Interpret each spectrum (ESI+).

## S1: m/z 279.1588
++++, over 50%: [149.023 [C8H5O3+]]
++, 5 to 20%: [220.971, 229.924, 252.927]
+, up to 5%: [239.921, 260.848, 158.904, 95.085, 116.104, 143.021, 183.177, 111.898]
Annotation: C16H23O4+; most likely C16H22O4 as [M+H]+. No structure assigned. Class: Benzene and substituted derivatives. A better scan would help confirm this. Observed at 1.5 min.

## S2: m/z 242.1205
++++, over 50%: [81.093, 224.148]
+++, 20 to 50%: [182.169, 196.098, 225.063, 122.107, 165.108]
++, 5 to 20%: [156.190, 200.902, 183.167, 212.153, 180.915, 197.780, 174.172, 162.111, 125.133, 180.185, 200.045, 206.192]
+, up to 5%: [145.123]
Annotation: Small ions: 125.133 C9H17+. Observed at 0.8 min.

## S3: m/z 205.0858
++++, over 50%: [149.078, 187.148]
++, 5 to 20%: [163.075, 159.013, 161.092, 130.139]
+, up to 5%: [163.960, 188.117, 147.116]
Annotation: Best ion formula, uncertain: C12H13O3+. A better scan would help confirm this. Some main peaks are unassigned, so the spectrum may be mixed. Observed at 2.2 min.

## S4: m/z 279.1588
++++, over 50%: [149.023 [C8H5O3+]]
++, 5 to 20%: [220.972, 229.924, 158.904, 252.927, 239.920]
+, up to 5%: [196.926, 260.848, 162.929, 175.106, 158.207, 160.006, 106.992, 113.916, 126.851]
Annotation: Composition C16H23O4+; not identified further. Class: Benzene and substituted derivatives. A better scan would help confirm this. Observed at 1.1 min.
Ranked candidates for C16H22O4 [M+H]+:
- Dibutyl phthalate, CCCCOC(=O)c1ccccc1C(=O)OCCCC, p=0.07
- Diisobutyl phthalate, CC(C)COC(=O)c1ccccc1C(=O)OCC(C)C, p=0.03
- Octyl hydrogen phthalate, CCCCCCCCOC(=O)c1ccccc1C(=O)O, p=0.03
- not listed, p=0.87

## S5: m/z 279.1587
++++, over 50%: [149.023 [C8H5O3+]]
++, 5 to 20%: [229.923, 220.971, 239.920, 158.903, 170.927]
+, up to 5%: [249.904, 252.928, 218.934, 220.887, 196.928, 198.896, 261.225, 185.996, 103.139, 247.033, 116.960, 188.217]
Annotation: C16H23O4+; most likely C16H22O4 as [M+H]+. No structure assigned. Class: Benzene and substituted derivatives. A better scan would help confirm this. Observed at 0.5 min.

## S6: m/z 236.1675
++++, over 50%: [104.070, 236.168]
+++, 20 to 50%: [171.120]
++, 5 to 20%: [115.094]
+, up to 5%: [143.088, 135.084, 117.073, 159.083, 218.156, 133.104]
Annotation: Candidate ion formulas, none certain: C11H26NO2S+, score 0.81. The first would be C11H25NO2S as [M+H]+. Under C11H26NO2S+: peaks explained: 171.120 C10H19S+, 143.088 C8H15S+, 104.070 C4H10NO2+. Observed at 2.0 min.

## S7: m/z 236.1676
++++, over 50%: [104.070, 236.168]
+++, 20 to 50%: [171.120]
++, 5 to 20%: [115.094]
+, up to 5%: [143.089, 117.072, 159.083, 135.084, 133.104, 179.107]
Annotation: Candidate ion formulas, none certain: C11H26NO2S+, score 0.71. The first would be C11H25NO2S as [M+H]+. Under C11H26NO2S+: main product ions: 171.120 C10H19S+, 143.089 C8H15S+, 104.070 C4H10NO2+. Observed at 0.4 min.

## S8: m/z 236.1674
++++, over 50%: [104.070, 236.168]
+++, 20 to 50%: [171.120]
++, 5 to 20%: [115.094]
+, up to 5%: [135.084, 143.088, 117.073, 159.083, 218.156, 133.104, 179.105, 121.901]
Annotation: Candidate ion formulas, none certain: C11H26NO2S+, score 0.77. The first would be C11H25NO2S as [M+H]+. Under C11H26NO2S+: fragments: 171.120 C10H19S+, 143.088 C8H15S+, 135.084 C6H15OS+, 104.070 C4H10NO2+. Observed at 1.4 min.

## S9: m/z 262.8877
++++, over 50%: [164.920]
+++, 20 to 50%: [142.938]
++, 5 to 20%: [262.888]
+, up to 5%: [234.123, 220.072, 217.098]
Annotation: Reads as inorganic or metal-containing ion. A better scan would help confirm this. Observed at 2.2 min.

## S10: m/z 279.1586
++++, over 50%: [149.023 [C8H5O3+]]
+++, 20 to 50%: [229.924]
++, 5 to 20%: [239.921, 220.971, 158.903, 162.929]
+, up to 5%: [196.926, 220.889, 252.927, 220.916, 211.913, 253.964, 218.936, 116.080, 214.857]
Annotation: C16H23O4+; most likely C16H22O4 as [M+H]+. No structure assigned. Class: Benzene and substituted derivatives. A better scan would help confirm this. Observed at 0.2 min.

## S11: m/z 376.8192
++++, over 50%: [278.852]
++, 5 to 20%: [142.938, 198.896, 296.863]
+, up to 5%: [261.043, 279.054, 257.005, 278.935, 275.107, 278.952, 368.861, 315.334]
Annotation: Reads as inorganic or metal-containing ion. Observed at 2.2 min.

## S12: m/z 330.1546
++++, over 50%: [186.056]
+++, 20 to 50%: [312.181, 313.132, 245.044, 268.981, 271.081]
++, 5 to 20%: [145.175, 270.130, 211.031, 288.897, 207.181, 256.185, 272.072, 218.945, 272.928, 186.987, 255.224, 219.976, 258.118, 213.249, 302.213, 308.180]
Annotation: Losses from the precursor: C3H9N to 271.081. Observed at 0.5 min.

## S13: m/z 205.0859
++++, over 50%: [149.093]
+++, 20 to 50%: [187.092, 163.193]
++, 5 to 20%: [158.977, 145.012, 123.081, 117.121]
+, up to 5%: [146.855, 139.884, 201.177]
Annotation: Best ion formula, uncertain: C12H13O3+. A better scan would help confirm this. Some main peaks are unassigned, so the spectrum may be mixed. Observed at 1.4 min.

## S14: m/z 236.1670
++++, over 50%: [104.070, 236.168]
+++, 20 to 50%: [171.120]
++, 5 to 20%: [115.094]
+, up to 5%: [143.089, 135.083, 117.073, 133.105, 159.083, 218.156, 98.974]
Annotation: Candidate ion formulas, none certain: C11H26NO2S+, score 0.72. The first would be C11H25NO2S as [M+H]+. Under C11H26NO2S+: fragments: 171.120 C10H19S+, 143.089 C8H15S+, 135.083 C6H15OS+, 104.070 C4H10NO2+. Observed at 1.2 min.

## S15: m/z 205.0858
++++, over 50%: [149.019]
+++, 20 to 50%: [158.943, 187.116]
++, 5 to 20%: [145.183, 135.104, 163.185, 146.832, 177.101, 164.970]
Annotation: Best ion formula, uncertain: C12H13O3+. Possibly formed in the source. Some main peaks are unassigned, so the spectrum may be mixed. Observed at 1.8 min.

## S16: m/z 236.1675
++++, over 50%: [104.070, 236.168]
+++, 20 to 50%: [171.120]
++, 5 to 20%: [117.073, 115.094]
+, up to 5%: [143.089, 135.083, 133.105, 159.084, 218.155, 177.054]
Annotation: Candidate ion formulas, none certain: C11H26NO2S+, score 0.78. The first would be C11H25NO2S as [M+H]+. Under C11H26NO2S+: peaks explained: 171.120 C10H19S+, 143.089 C8H15S+, 135.083 C6H15OS+, 117.073 C6H13S+, 104.070 C4H10NO2+. Observed at 0.8 min.

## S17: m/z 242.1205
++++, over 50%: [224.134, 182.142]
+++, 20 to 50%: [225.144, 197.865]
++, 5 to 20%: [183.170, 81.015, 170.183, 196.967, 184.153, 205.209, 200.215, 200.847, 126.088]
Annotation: Best ion formula, uncertain: C12H20NO2S+. A better scan would help confirm this. Some main peaks are unassigned, so the spectrum may be mixed. Observed at 2.0 min.

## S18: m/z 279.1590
++++, over 50%: [149.023 [C8H5O3+]]
++, 5 to 20%: [220.970, 252.929]
+, up to 5%: [109.101, 229.923, 158.903, 239.921, 220.887, 100.974, 223.985, 175.890]
Annotation: C16H23O4+; most likely C16H22O4 as [M+H]+. No structure assigned. Class: Benzene and substituted derivatives. Observed at 1.9 min.
Ranked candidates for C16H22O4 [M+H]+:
- Dibutyl phthalate, CCCCOC(=O)c1ccccc1C(=O)OCCCC, p=0.30
- Diisobutyl phthalate, CC(C)COC(=O)c1ccccc1C(=O)OCC(C)C, p=0.08
- MEHP, CCCCC(CC)COC(=O)c1ccccc1C(=O)O, p=0.05
- Octyl hydrogen phthalate, CCCCCCCCOC(=O)c1ccccc1C(=O)O, p=0.05
- not listed, p=0.52

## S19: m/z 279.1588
++++, over 50%: [149.023 [C8H5O3+]]
++, 5 to 20%: [198.896, 229.924]
+, up to 5%: [260.850, 158.904, 239.920, 218.931, 279.160 [precursor], 258.300, 164.047, 228.937, 180.897, 160.905]
Annotation: C16H23O4+; most likely C16H22O4 as [M+H]+. No structure assigned. Class: Benzene and substituted derivatives. A better scan would help confirm this. Observed at 2.1 min.
Ranked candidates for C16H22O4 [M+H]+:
- Dibutyl phthalate, CCCCOC(=O)c1ccccc1C(=O)OCCCC, p=0.17
- Diisobutyl phthalate, CC(C)COC(=O)c1ccccc1C(=O)OCC(C)C, p=0.05
- Octyl hydrogen phthalate, CCCCCCCCOC(=O)c1ccccc1C(=O)O, p=0.05
- not listed, p=0.73

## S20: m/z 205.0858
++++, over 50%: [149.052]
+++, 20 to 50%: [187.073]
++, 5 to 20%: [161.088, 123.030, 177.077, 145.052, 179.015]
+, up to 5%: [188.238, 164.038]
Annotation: Best ion formula, uncertain: C12H13O3+. Possibly formed in the source. Some main peaks are unassigned, so the spectrum may be mixed. Observed at 2.0 min.

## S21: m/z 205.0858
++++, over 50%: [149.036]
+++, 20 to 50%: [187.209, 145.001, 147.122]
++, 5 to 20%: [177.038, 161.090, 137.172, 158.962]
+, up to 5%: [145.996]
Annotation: Best ion formula, uncertain: C12H13O3+. A better scan would help confirm this. Some main peaks are unassigned, so the spectrum may be mixed. Observed at 1.2 min.

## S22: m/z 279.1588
++++, over 50%: [149.023 [C8H5O3+]]
++, 5 to 20%: [229.923, 220.971, 252.929, 239.921]
+, up to 5%: [158.905, 196.927, 249.902, 260.846, 220.888, 218.934, 144.927, 220.913, 211.913, 146.152, 95.085]
Annotation: Composition C16H23O4+; not identified further. Class: Benzene and substituted derivatives. A better scan would help confirm this. Observed at 0.7 min.

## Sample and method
MS platform: LTQ Velos ETD
Run type: blank
Method: lipidomics LC-MS/MS positive mode
Project: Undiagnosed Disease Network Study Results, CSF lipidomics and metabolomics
